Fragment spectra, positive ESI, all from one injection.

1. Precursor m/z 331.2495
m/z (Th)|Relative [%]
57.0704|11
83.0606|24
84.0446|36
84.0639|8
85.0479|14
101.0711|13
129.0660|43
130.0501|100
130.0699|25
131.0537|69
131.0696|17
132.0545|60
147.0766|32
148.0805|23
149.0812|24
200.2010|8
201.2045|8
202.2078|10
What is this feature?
By mass alone: 149.0812 C6H13O4+, 130.0501 C5H8NO3+, 129.0660 C5H9N2O2+, 101.0711 C4H9N2O+, 84.0446 C4H6NO+, 83.0606 C4H7N2+, 57.0704 C4H9+. Commonly read as 84.0446 (glutamate or glutamine fragment), though other structures fit. RT 5.3 min.

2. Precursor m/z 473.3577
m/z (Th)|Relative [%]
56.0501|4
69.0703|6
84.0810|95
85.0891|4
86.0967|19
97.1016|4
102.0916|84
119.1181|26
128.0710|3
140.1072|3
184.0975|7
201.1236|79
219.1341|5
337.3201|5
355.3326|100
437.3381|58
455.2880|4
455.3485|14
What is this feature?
Mass differences fit H2O to 455.3485. Ranked ion formulas (unconfirmed): C25H49N2O6+, score 0.76. Top candidate: [M+H]+ of C25H48N2O6. Under C25H49N2O6+: peaks explained: 455.3485 C25H47N2O5+, 437.3381 C25H45N2O4+, 355.3326 C21H43N2O2+, 219.1341 C9H19N2O4+, 201.1236 C9H17N2O3+, 184.0975 C9H14NO3+, 119.1181 C5H15N2O+, 102.0916 C5H12NO+, 86.0967 C5H12N+, 84.0810 C5H10N+, 69.0703 C5H9+. RT 5.5 min.

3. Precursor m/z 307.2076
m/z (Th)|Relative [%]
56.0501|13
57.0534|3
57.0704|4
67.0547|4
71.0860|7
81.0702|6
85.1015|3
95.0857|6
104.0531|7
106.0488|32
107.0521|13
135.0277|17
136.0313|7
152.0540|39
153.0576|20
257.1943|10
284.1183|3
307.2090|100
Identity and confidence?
By mass alone: 95.0857 C7H11+, 85.1015 C6H13+, 81.0702 C6H9+, 71.0860 C5H11+, 67.0547 C5H7+, 57.0704 C4H9+, 56.0501 C3H6N+. RT 5.7 min.

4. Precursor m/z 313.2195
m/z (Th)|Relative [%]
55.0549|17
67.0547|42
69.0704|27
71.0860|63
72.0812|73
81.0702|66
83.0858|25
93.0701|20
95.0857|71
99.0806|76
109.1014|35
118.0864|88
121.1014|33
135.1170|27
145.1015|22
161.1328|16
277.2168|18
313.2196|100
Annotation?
By mass alone: 135.1170 C10H15+, 121.1014 C9H13+, 118.0864 C5H12NO2+, 109.1014 C8H13+, 99.0806 C6H11O+, 95.0857 C7H11+, 93.0701 C7H9+, 83.0858 C6H11+, 81.0702 C6H9+, 72.0812 C4H10N+, 71.0860 C5H11+, 69.0704 C5H9+, 67.0547 C5H7+. RT 5.7 min.

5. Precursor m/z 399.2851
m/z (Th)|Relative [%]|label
84.0447|20|C4H6NO+
84.0811|65|C5H10N+
85.0844|25|
95.0858|15|C7H11+
102.0557|12|C4H8NO2+
109.1016|14|C8H13+
119.0863|12|C9H11+
126.0915|100|C7H12NO+
127.0950|66|
128.0981|21|
129.0660|36|C5H9N2O2+
130.0500|56|C5H8NO3+
147.0768|55|C5H11N2O3+
189.1240|20|C8H17N2O3+
190.1270|23|
191.1293|17|
225.2218|87|C15H29O+
253.2163|54|C16H29O2+
What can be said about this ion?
Best ion formula, uncertain: C21H39N2O5+. Another ion of the same compound would help confirm this. (p = 0.89). RT 5.8 min.

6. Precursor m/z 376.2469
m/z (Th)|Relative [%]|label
56.0501|2|C3H6N+
72.0812|7|C4H10N+
93.0699|2|C7H9+
102.0553|3|C4H8NO2+
104.0530|11|
109.1016|2|C8H13+
118.0865|6|C5H12NO2+
120.0812|3|C8H10N+
121.1017|2|C9H13+
133.0322|4|
150.0587|16|
263.1623|30|C14H24NaO3+
310.2394|2|
335.1886|2|
335.2232|2|C20H31O4+
353.1990|2|
358.2399|6|
376.2478|100|C20H35NNaO4+ precursor
What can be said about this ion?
Best ion formula, uncertain: C20H35NNaO4+. Another ion of the same compound would help confirm this. (p = 0.55). RT 5.8 min.

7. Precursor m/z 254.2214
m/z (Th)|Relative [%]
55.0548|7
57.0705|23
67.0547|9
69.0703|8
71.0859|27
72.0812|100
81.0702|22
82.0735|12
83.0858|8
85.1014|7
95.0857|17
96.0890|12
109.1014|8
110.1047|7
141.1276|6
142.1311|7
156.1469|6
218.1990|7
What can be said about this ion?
By mass alone: 141.1276 C9H17O+, 109.1014 C8H13+, 95.0857 C7H11+, 85.1014 C6H13+, 83.0858 C6H11+, 81.0702 C6H9+, 72.0812 C4H10N+, 71.0859 C5H11+, 69.0703 C5H9+, 67.0547 C5H7+, 57.0705 C4H9+, 55.0548 C4H7+. RT 5.9 min.

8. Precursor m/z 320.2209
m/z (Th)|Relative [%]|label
72.0812|90|C4H10N+
91.0544|9|C7H7+
105.0701|11|C8H9+
117.0701|7|C9H9+
118.0864|62|C5H12NO2+
119.0857|17|C9H11+
120.0810|15|C8H10N+
129.0701|7|C10H9+
133.1013|11|C10H13+
143.0857|11|C11H11+
159.1171|18|C12H15+
161.1328|39|C12H17+
166.0866|9|C9H12NO2+
175.1484|21|C13H19+
185.1328|23|C14H17+
203.1434|49|C14H19O+
274.2170|7|C18H28NO+
320.2208|100|C19H30NO3+ precursor
Identity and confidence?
Best ion formula, uncertain: C19H30NO3+. (p = 0.72). RT 6.0 min.

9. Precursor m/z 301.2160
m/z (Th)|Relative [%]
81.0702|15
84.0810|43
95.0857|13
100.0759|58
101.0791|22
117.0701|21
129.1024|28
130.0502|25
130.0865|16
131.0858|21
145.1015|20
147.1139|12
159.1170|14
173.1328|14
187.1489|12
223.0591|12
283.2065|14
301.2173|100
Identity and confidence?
Mass differences fit H2O to 283.2065. By mass alone: 173.1328 C13H17+, 159.1170 C12H15+, 145.1015 C11H13+, 131.0858 C10H11+, 117.0701 C9H9+, 100.0759 C5H10NO+, 95.0857 C7H11+, 84.0810 C5H10N+, 81.0702 C6H9+. Commonly read as 84.0810 (lysine or pipecolate immonium), though other structures fit. RT 6.0 min.

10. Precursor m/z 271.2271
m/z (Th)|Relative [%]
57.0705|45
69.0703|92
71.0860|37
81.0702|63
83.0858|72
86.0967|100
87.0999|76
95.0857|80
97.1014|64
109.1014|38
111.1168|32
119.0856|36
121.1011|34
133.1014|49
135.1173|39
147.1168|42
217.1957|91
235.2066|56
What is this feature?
Mass differences fit 2 H2O to 235.2066, 3 H2O to 217.1957. By mass alone: 111.1168 C8H15+, 109.1014 C8H13+, 97.1014 C7H13+, 95.0857 C7H11+, 83.0858 C6H11+, 81.0702 C6H9+, 71.0860 C5H11+, 69.0703 C5H9+. RT 6.0 min.

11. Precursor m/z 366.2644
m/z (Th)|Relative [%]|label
67.0547|7|C5H7+
69.0703|6|C5H9+
72.0812|13|C4H10N+
81.0702|13|C6H9+
83.0858|6|C6H11+
84.0447|55|C4H6NO+
86.0967|68|C5H12N+
95.0858|15|C7H11+
102.0552|55|C4H8NO2+
109.1015|4|C8H13+
118.0865|11|C5H12NO2+
121.1013|7|C9H13+
130.0501|100|C5H8NO3+
132.1021|55|C6H14NO2+
135.1169|6|C10H15+
237.2213|5|C16H29O+
320.2950|7|
366.2667|7|C21H36NO4+ precursor
Which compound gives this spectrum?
Likely the lipid FA 16:1 amide of glutamic acid (C21H37NO5, [M+H-H2O]+). (p = 0.78). RT 6.2 min.

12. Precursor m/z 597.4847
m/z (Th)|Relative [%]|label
84.0811|51|C5H10N+
86.0971|5|C5H12N+
128.0711|10|C6H10NO2+
129.1025|6|C6H13N2O+
130.0865|22|C6H12NO2+
296.2589|7|C18H34NO2+
301.2147|6|
301.2493|9|C16H33N2O3+
325.1465|4|
343.1584|9|
353.2008|9|
371.2111|24|
380.3169|16|C23H42NO3+
425.3366|8|
443.3498|11|C24H47N2O5+
455.3499|13|C25H47N2O5+
579.4794|11|
597.4851|100|C34H65N2O6+ precursor
Best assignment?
Ion C34H65N2O6+, likely [M+H]+ of C34H64N2O6; structure open. (p = 0.87). RT 6.3 min.
Candidates for C34H64N2O6 [M+H]+, with the chance of each: 0.10 CCCCCCCCCC(=O)NCCCCC(NC(=O)CCCCCCCCCCCCCCCCC(=O)O)C(=O)O (in silico); 0.08 CCCCCCCCCC(=O)NC(CCCCNC(=O)CCCCCCCCCCCCCCCCC(=O)O)C(=O)O (in silico); 0.82 something else

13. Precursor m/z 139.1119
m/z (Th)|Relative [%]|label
55.0548|58|C4H7+
56.9654|100|
57.0341|26|C3H5O+
57.0704|14|C4H9+
67.0547|11|C5H7+
69.0703|65|C5H9+
79.0546|43|C6H7+
81.0702|21|C6H9+
83.0494|12|C5H7O+
83.0858|74|C6H11+
91.0544|10|C7H7+
93.0701|79|C7H9+
95.0857|25|C7H11+
97.0650|20|C6H9O+
97.1013|18|C7H13+
121.0650|25|
121.1014|22|C9H13+
139.1120|72|C9H15O+ precursor
Identity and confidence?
Ion formula C9H15O+; adduct and structure open. (p = 1.00). RT 6.6 min.
Candidates, with the chance of each: 0.08 Trans,cis-2,6-Nonadienal, CCC=CCCC=CC=O as [M+H]+; 0.05 4-Hydroxynonenal, CCCCCC(O)C=CC=O as [M+H-H2O]+; 0.03 2-prop-2-enylcyclohexan-1-one, C=CCC1CCCCC1=O as [M+H]+; 0.84 something else

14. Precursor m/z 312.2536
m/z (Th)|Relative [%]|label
55.0548|4|C4H7+
67.0546|2|
69.0703|5|C5H9+
70.0656|7|C4H8N+
72.0812|6|C4H10N+
81.0702|3|
83.0858|7|C6H11+
86.0967|100|C5H12N+
95.0858|3|
97.1014|8|C7H13+
116.0708|13|C5H10NO2+
118.0865|4|C5H12NO2+
121.1014|3|
132.1021|64|C6H14NO2+
163.1484|2|
266.2484|7|C17H32NO+
294.2434|2|
312.2542|14|C18H34NO3+ precursor
Identity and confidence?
Likely the lipid FA 12:1 amide of leucine (C18H33NO3, [M+H]+). (p = 0.74). RT 6.6 min.

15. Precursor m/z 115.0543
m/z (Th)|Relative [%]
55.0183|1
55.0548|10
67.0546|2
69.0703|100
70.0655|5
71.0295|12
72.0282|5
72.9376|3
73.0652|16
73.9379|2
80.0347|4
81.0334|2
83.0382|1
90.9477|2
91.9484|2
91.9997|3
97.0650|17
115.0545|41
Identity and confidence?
No confident match or formula. RT 6.6 min.

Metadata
Source given for the study: Bacteria
Instrument: Q Exactive
Preparation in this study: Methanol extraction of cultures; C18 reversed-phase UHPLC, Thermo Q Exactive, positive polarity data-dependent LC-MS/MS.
Strain: JB182
Dataset: Cheese culture extracts 20190516
Keywords: cheese, bacteria, siderophore
Accession: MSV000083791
